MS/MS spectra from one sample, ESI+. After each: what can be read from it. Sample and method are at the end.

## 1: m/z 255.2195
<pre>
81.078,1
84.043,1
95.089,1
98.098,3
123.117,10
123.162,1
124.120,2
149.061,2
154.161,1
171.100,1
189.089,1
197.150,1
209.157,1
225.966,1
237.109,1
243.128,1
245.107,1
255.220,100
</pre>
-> Fragments with one fitting formula: 154.161 C10H20N+, 98.098 C6H12N+. Retention time: 3.5 min.

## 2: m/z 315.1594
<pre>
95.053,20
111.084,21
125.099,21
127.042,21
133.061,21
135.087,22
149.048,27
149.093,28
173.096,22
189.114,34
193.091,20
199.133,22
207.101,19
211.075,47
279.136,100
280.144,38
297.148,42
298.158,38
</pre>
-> The ion is C19H23O4+. Retention time: 3.5 min.

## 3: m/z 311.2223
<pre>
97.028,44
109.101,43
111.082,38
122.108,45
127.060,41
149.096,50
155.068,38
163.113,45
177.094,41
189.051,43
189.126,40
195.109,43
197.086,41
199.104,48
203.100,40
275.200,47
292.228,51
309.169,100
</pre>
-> Ion formula probably C18H31O4+. Some main peaks are unassigned, so the spectrum may be mixed. Retention time: 3.5 min.

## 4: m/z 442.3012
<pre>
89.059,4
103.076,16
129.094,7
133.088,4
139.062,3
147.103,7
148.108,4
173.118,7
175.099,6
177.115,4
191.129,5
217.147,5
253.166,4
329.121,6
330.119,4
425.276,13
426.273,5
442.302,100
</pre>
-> Precursor loses NH3 to 425.276. Fragments with one fitting formula: 89.059 C4H9O2+. Retention time: 3.6 min.

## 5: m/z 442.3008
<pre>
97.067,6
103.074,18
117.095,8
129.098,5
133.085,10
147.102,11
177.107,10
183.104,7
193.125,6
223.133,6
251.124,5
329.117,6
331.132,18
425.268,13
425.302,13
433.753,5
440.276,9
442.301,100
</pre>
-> Ion formula probably C20H44NO9+. This spectrum alone may not be enough to confirm it. Retention time: 3.6 min.

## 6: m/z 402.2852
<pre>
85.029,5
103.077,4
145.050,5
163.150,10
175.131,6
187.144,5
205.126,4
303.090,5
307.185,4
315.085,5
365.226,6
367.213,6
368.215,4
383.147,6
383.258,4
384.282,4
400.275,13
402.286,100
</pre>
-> Fragments with one fitting formula: 163.150 C12H19+. Retention time: 3.7 min.

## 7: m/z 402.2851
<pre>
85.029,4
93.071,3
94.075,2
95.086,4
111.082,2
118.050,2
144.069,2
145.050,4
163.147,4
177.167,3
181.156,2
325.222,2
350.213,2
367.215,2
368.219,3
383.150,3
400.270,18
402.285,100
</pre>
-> Fragments with one fitting formula: 95.086 C7H11+, 93.071 C7H9+, 85.029 C4H5O2+. Retention time: 3.7 min.

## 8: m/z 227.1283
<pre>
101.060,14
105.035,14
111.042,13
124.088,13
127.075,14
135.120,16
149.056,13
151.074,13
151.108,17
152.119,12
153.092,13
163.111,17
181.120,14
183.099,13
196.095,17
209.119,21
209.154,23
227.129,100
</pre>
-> Ion formula probably C12H19O4+. Retention time: 3.7 min.

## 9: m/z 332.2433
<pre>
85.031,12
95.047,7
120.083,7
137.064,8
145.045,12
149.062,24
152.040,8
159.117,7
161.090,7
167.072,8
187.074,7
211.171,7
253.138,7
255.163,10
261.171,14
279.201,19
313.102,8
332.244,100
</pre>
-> Ion formula probably C17H34NO5+. This scan alone may not settle the call. Retention time: 3.7 min.

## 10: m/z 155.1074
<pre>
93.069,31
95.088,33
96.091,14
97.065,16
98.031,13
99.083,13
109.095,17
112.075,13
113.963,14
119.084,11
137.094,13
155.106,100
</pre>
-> Ion C9H15O2+, likely [M+H]+ of C9H14O2; structure open. Retention time: 3.8 min.

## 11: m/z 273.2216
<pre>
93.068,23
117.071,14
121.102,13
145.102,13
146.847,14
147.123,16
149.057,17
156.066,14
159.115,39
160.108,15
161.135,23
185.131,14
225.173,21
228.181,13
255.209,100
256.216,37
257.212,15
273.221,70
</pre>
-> Ion formula probably C19H29O+. Some main peaks are unassigned, so the spectrum may be mixed. Retention time: 3.8 min.

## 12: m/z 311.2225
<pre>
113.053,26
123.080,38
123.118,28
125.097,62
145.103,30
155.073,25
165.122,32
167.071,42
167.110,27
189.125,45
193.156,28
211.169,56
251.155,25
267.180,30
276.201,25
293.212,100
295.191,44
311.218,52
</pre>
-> Ion formula probably C18H31O4+. Some main peaks are unassigned, so the spectrum may be mixed. Retention time: 3.8 min.

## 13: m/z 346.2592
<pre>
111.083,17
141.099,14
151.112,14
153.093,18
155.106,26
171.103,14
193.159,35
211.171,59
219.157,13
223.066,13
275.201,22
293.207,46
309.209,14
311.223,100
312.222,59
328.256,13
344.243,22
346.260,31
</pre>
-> Ion formula probably C18H36NO5+. This scan alone may not settle the call. Some main peaks are unassigned, so the spectrum may be mixed. Retention time: 3.8 min.

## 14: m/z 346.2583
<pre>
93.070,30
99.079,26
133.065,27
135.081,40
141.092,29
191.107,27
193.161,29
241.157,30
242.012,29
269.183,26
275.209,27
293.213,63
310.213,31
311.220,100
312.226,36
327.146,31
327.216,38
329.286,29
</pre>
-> Ion formula probably C18H36NO5+. This scan alone may not settle the call. Some main peaks are unassigned, so the spectrum may be mixed. Retention time: 3.9 min.

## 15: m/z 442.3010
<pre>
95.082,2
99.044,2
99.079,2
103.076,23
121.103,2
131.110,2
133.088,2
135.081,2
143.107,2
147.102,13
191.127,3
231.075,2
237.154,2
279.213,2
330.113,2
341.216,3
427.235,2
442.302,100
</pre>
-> Not annotated. Retention time: 3.9 min.

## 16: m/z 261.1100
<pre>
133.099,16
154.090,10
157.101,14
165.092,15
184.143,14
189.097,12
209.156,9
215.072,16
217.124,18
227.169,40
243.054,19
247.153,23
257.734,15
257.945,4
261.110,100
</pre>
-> Ion formula probably C13H18NaO4+. Another ion of the same compound would help confirm this. Retention time: 3.9 min.

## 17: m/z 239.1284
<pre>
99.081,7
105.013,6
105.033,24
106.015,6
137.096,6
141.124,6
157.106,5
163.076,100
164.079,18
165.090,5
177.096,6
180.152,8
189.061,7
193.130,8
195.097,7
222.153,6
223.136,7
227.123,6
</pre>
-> Ion formula probably C13H19O4+. Confidence 0.60. Retention time: 3.9 min.
Peaks:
  165.090 C10H13O2+ (loss of C3H6O2)
  163.076 C10H11O2+ (loss of C3H8O2)
  137.096 C9H13O+ (loss of C4H6O3)
  105.033 C7H5O+ (loss of C6H14O3)
  99.081 C6H11O+ (loss of C7H8O3)

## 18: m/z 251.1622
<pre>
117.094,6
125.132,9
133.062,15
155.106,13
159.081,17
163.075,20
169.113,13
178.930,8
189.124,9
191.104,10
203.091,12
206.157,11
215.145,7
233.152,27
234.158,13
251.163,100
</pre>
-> The ion is C15H23O3+. This scan alone may not settle the call. Retention time: 3.9 min.

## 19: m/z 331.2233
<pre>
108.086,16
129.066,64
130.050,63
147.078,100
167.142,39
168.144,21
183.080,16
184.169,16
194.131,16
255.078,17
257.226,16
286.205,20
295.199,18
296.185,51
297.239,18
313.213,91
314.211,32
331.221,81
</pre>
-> Ion C16H31N2O5+, likely [M+H]+ of C16H30N2O5; structure open. Confidence 0.78. Retention time: 4.0 min.
Peaks:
  331.221 C16H31N2O5+ (precursor)
  313.213 C16H29N2O4+ (loss of H2O)
  296.185 C16H26NO4+ (loss of H2O + NH3)
  295.199 C16H27N2O3+ (loss of 2 H2O)
  184.169 C11H22NO+ (loss of C5H9NO4)
  167.142 C11H19O+ (loss of C5H12N2O4)
  147.078 C5H11N2O3+ (loss of C11H20O2)
  130.050 C5H8NO3+
  129.066 C5H9N2O2+

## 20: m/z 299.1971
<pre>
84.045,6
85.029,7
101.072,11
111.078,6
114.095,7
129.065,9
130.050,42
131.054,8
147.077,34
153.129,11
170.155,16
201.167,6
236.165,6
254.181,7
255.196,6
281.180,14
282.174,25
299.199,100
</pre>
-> Ion C15H27N2O4+, likely [M+H]+ of C15H26N2O4; structure open. Class: Carboxylic acids and derivatives. Confidence 0.77. Retention time: 4.0 min.
Peaks:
  299.199 C15H27N2O4+ (precursor)
  236.165 C14H22NO2+ (loss of CH5NO2)
  170.155 C10H20NO+ (loss of C5H7NO3)
  153.129 C10H17O+ (loss of C5H10N2O3)
  147.077 C5H11N2O3+ (loss of C10H16O)
  130.050 C5H8NO3+ (loss of C10H19NO)
  129.065 C5H9N2O2+ (loss of C10H18O2)
  101.072 C4H9N2O+ (loss of C11H18O3)
  85.029 C4H5O2+
  84.045 C4H6NO+

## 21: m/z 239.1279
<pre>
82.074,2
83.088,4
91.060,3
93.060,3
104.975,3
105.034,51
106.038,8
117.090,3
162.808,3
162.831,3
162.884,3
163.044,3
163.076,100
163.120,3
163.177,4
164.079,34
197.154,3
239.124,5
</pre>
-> Ion C13H19O4+, likely [M+H]+ of C13H18O4; structure open. This scan alone may not settle the call. Confidence 0.93. Retention time: 4.0 min.
Peaks:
  163.076 C10H11O2+ (loss of C3H8O2)
  105.034 C7H5O+ (loss of C6H14O3)
Structure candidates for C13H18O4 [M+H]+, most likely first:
  1-(2-hydroxypropoxy)propan-2-yl benzoate, CC(O)COCC(C)OC(=O)c1ccccc1 0.17
  1-(1-hydroxypropan-2-yloxy)propan-2-yl benzoate, CC(CO)OCC(C)OC(=O)c1ccccc1 0.08
  2-(2-hydroxypropoxy)propyl benzoate, CC(O)COC(C)COC(=O)c1ccccc1 0.08
  3-(3-hydroxypropoxy)propyl benzoate, O=C(OCCCOCCCO)c1ccccc1 0.05
  2-(1-hydroxypropan-2-yloxy)propyl benzoate, CC(CO)OC(C)COC(=O)c1ccccc1 0.04
  not listed 0.58

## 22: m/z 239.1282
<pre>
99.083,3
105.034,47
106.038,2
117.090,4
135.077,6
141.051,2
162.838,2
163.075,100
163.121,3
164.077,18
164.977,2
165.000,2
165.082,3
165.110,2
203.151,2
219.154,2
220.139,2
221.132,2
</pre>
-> Ion C13H19O4+, likely [M+H]+ of C13H18O4; structure open. This scan alone may not settle the call. Confidence 0.93. Retention time: 4.0 min.
Peaks:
  163.075 C10H11O2+ (loss of C3H8O2)
  117.090 C6H13O2+ (loss of C7H6O2)
  105.034 C7H5O+ (loss of C6H14O3)
Structure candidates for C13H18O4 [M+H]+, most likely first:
  1-(2-hydroxypropoxy)propan-2-yl benzoate, CC(O)COCC(C)OC(=O)c1ccccc1 0.17
  1-(1-hydroxypropan-2-yloxy)propan-2-yl benzoate, CC(CO)OCC(C)OC(=O)c1ccccc1 0.08
  2-(2-hydroxypropoxy)propyl benzoate, CC(O)COC(C)COC(=O)c1ccccc1 0.08
  3-(3-hydroxypropoxy)propyl benzoate, O=C(OCCCOCCCO)c1ccccc1 0.05
  2-(1-hydroxypropan-2-yloxy)propyl benzoate, CC(CO)OC(C)COC(=O)c1ccccc1 0.04
  not listed 0.58

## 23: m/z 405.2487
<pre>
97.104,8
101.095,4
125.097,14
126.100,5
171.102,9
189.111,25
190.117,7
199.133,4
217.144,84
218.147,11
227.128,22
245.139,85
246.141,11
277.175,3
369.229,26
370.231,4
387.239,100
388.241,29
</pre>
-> Ion formula probably C20H37O8+. Retention time: 4.1 min.
Peaks:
  387.239 C20H35O7+ (loss of H2O)
  369.229 C20H33O6+ (loss of 2 H2O)
  245.139 C12H21O5+ (loss of C8H16O3)
  227.128 C12H19O4+ (loss of C8H18O4)
  217.144 C11H21O4+ (loss of C9H16O4)
  199.133 C11H19O3+
  189.111 C9H17O4+
  171.102 C9H15O3+
  125.097 C8H13O+

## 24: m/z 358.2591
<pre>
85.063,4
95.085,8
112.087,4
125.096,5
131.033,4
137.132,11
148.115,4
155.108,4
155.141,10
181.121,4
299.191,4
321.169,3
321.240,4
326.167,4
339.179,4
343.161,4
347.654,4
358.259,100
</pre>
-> Ion formula probably C19H36NO5+. This scan alone may not settle the call. Retention time: 4.1 min.

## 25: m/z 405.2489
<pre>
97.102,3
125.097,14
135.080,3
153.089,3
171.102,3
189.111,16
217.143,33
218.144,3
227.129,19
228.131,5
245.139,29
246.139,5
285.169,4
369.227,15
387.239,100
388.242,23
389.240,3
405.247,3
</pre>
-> Ion formula probably C20H37O8+. Retention time: 4.2 min.
Peaks:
  387.239 C20H35O7+ (loss of H2O)
  369.227 C20H33O6+ (loss of 2 H2O)
  285.169 C15H25O5+ (loss of C5H12O3)
  245.139 C12H21O5+ (loss of C8H16O3)
  227.129 C12H19O4+ (loss of C8H18O4)
  217.143 C11H21O4+ (loss of C9H16O4)
  189.111 C9H17O4+
  125.097 C8H13O+

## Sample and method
Source: Homo sapiens
MS platform: maXis
Method: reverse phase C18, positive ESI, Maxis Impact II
Time: Week 11
Material: skin swab, armpit
Clinical group: healthy
Project: Lululemon clothes study
Keywords: clothes, beauty
MassIVE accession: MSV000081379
